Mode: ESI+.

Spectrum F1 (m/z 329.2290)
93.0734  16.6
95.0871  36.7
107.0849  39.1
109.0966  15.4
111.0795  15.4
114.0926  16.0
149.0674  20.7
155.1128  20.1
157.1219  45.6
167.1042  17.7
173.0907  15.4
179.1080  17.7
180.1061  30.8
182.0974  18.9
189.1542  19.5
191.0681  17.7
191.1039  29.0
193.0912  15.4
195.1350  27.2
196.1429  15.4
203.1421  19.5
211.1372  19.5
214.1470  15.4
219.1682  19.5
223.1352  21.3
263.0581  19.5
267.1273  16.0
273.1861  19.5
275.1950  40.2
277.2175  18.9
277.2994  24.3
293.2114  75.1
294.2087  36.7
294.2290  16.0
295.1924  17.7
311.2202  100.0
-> Best ion formula, uncertain: C18H33O5+. A better scan would help confirm this. Some main peaks are unassigned, so the spectrum may be mixed. Elutes at 4.5 min.

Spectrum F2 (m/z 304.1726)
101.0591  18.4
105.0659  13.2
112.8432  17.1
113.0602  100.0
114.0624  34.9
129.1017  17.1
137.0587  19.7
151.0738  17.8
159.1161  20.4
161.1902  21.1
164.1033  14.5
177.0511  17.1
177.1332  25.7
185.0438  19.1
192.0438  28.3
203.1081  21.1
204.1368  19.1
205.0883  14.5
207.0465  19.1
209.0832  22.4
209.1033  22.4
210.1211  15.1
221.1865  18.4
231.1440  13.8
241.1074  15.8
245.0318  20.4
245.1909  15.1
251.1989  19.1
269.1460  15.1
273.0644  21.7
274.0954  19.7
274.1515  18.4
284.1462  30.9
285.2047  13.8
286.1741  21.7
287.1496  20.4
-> Best ion formula, uncertain: C14H26NO6+. A better scan would help confirm this. Elutes at 4.5 min.

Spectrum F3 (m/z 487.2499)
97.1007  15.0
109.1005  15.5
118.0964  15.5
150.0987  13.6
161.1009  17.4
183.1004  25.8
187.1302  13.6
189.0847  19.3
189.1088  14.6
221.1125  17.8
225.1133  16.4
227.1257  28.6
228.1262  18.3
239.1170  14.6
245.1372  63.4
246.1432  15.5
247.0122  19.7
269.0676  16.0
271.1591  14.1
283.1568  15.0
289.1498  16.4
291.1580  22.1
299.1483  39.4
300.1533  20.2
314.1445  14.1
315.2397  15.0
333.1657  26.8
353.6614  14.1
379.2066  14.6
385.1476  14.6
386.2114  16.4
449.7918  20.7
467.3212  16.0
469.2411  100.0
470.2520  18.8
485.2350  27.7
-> Precursor loses H2O to 469.2411. Small ions: 118.0964 C4H12N3O+, 97.1007 C7H13+. Elutes at 4.5 min.

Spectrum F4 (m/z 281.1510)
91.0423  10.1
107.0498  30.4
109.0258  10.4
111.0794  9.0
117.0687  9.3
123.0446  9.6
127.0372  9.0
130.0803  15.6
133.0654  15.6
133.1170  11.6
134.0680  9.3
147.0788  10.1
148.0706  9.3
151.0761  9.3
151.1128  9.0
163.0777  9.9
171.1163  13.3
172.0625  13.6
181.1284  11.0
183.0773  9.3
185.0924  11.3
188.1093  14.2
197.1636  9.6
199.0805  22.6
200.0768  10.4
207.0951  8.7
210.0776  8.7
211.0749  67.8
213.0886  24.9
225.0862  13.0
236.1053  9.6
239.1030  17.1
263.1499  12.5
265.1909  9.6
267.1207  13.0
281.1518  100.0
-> Best ion formula, uncertain: C19H21O2+. A better scan would help confirm this. Elutes at 4.5 min.

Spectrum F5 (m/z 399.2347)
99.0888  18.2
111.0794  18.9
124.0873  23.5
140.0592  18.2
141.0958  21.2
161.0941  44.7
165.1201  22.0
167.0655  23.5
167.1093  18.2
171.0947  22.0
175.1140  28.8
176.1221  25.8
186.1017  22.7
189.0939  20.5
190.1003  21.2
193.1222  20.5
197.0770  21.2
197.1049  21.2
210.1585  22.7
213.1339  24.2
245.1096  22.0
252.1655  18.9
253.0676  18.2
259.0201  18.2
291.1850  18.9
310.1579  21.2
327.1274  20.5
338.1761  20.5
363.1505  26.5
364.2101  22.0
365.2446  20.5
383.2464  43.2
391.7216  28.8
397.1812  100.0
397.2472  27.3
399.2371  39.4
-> Precursor loses H2S to 365.2446. Elutes at 4.6 min.

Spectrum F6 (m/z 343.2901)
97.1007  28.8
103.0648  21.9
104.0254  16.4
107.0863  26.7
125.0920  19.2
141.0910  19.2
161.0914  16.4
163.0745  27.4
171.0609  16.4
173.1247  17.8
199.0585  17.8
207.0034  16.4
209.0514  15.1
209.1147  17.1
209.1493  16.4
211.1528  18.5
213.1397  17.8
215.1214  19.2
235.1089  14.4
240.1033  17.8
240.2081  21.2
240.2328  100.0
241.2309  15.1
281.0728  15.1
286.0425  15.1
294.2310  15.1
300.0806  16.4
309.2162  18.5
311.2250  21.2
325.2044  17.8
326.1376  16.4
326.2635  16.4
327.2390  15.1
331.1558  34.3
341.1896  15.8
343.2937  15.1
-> Precursor loses NH3 to 326.2635. Small ions: 107.0863 C8H11+, 97.1007 C7H13+. Elutes at 4.6 min.

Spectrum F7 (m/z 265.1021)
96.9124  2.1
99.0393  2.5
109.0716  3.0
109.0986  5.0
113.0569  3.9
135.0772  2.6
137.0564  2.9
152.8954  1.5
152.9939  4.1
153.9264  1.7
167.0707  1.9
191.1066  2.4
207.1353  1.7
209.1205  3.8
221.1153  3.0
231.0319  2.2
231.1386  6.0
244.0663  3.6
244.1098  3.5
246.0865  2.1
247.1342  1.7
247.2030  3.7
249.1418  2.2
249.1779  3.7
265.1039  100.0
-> Best ion formula, uncertain: C12H18NaO5+. Another ion of the same compound would help confirm this. Elutes at 4.6 min.

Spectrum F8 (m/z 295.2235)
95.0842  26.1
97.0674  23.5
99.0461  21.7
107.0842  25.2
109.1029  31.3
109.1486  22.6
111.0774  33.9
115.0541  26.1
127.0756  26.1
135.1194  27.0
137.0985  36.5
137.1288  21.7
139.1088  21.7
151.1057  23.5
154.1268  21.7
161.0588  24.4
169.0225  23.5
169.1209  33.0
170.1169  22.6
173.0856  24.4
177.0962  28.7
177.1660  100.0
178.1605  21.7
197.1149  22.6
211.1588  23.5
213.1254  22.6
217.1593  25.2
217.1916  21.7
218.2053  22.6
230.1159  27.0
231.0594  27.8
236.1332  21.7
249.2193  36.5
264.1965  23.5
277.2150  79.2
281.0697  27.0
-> Composition C18H31O3+; not identified further. A better scan would help confirm this. Some main peaks are unassigned, so the spectrum may be mixed. Elutes at 4.7 min.

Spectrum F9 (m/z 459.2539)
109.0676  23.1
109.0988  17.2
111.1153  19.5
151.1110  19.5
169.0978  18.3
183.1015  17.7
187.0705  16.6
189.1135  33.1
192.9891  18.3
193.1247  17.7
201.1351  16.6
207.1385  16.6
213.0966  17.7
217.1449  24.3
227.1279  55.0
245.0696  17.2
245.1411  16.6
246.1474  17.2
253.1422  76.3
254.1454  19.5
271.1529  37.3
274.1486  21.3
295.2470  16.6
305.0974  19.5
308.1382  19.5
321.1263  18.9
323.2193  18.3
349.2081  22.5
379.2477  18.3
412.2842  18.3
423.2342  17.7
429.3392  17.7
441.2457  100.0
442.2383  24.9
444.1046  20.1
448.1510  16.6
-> Precursor loses H2O to 441.2457, 2 H2O to 423.2342. Small ions: 111.1153 C8H15+. Elutes at 4.7 min.

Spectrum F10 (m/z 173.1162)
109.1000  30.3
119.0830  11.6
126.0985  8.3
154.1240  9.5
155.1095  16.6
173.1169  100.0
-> Ion C9H17O3+, likely [M+H]+ of C9H16O3; structure open. Elutes at 4.7 min.

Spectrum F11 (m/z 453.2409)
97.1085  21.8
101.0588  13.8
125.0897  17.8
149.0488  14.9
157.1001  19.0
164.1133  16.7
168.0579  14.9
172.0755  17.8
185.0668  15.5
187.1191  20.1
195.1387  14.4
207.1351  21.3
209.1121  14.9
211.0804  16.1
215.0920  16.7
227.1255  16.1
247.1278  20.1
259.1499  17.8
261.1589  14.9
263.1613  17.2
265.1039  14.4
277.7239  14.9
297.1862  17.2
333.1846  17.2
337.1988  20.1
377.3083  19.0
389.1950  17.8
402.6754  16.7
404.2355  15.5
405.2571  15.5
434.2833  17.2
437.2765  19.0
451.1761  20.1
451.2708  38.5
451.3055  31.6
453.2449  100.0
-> Best ion formula, uncertain: C26H38KO4+. Another ion of the same compound would help confirm this. Some main peaks are unassigned, so the spectrum may be mixed. Elutes at 4.7 min.

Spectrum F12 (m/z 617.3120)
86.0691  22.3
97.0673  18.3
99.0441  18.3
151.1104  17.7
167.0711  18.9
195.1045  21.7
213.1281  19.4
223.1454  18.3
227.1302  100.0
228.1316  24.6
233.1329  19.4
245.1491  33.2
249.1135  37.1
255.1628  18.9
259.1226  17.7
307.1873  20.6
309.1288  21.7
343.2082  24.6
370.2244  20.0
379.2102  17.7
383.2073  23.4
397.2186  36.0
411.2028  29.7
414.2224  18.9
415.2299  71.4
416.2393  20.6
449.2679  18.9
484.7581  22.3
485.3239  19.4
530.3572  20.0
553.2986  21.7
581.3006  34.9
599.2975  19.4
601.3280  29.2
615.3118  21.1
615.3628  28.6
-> Precursor loses H2O to 599.2975, CH2O2 + H2O to 553.2986. Elutes at 4.8 min.

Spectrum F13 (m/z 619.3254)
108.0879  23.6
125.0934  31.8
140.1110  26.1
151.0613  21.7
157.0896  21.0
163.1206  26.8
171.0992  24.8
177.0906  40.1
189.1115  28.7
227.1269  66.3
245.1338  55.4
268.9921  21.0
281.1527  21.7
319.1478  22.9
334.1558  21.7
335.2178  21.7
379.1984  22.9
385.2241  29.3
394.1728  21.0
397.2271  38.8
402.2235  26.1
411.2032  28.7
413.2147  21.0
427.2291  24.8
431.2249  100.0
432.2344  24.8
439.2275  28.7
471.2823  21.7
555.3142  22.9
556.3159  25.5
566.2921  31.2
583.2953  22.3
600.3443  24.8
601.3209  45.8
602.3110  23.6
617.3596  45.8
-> Precursor loses H2O to 601.3209, CH2O2 + H2O to 555.3142. Elutes at 4.8 min.

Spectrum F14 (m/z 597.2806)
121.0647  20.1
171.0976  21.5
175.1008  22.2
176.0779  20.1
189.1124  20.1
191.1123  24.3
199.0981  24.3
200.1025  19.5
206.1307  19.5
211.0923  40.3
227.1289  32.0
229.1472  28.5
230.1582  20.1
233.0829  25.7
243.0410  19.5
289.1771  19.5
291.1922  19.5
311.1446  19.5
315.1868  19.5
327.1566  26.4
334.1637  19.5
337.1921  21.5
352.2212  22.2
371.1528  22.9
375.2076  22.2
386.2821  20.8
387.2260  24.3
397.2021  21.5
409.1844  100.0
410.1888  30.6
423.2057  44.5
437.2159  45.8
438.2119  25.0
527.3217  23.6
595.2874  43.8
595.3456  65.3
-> Best ion formula, uncertain: C28H46NaO12+. Elutes at 4.9 min.
Annotated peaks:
m/z 121.0647 C8H9O+
m/z 171.0976 C7H16NaO3+
m/z 189.1124 C9H17O4+
m/z 199.0981 C10H15O4+
m/z 211.0923 C9H16NaO4+
m/z 227.1289 C12H19O4+
m/z 233.0829 C13H13O4+
m/z 371.1528 C14H27O11+
m/z 423.2057 C22H31O8+

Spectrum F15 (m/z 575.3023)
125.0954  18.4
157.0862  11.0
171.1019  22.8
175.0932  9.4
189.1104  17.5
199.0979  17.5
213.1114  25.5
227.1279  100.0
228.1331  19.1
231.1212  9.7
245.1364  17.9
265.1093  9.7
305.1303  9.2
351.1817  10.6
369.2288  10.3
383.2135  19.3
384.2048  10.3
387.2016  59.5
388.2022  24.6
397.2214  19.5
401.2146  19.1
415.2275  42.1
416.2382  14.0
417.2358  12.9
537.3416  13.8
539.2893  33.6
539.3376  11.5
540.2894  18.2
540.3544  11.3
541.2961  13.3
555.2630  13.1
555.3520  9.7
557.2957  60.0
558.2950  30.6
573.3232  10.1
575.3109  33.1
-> Best ion formula, uncertain: C28H47O12+. Elutes at 4.9 min.
Annotated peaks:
m/z 125.0954 C8H13O+
m/z 157.0862 C8H13O3+
m/z 171.1019 C9H15O3+
m/z 189.1104 C9H17O4+
m/z 199.0979 C10H15O4+
m/z 213.1114 C11H17O4+
m/z 227.1279 C12H19O4+
m/z 231.1212 C11H19O5+
m/z 245.1364 C12H21O5+
m/z 265.1093 C14H17O5+
m/z 305.1303 C24H17+
m/z 351.1817 C19H27O6+
m/z 369.2288 C20H33O6+
m/z 387.2016 C19H31O8+
m/z 397.2214 C21H33O7+
m/z 401.2146 C20H33O8+
m/z 417.2358 C17H37O11+
m/z 539.2893 C28H43O10+ (loss of 2 H2O)
m/z 557.2957 C28H45O11+ (loss of H2O)
m/z 575.3109 C28H47O12+ precursor

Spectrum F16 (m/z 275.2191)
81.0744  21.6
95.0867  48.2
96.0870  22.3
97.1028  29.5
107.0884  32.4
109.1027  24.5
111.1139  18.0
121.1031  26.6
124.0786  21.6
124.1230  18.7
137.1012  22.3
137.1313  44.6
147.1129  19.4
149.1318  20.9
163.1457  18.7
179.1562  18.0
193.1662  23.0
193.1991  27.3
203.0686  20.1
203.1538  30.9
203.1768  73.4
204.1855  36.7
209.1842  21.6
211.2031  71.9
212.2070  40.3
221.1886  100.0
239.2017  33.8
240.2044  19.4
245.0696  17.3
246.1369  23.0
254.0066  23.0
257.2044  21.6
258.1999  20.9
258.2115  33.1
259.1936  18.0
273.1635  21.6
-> Best ion formula, uncertain: C15H31O4+. A better scan would help confirm this. Some main peaks are unassigned, so the spectrum may be mixed. Elutes at 4.9 min.

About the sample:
Mass spectrometer: maXis
Method: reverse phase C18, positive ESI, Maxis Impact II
Run type: blank
Title: Lululemon clothes study
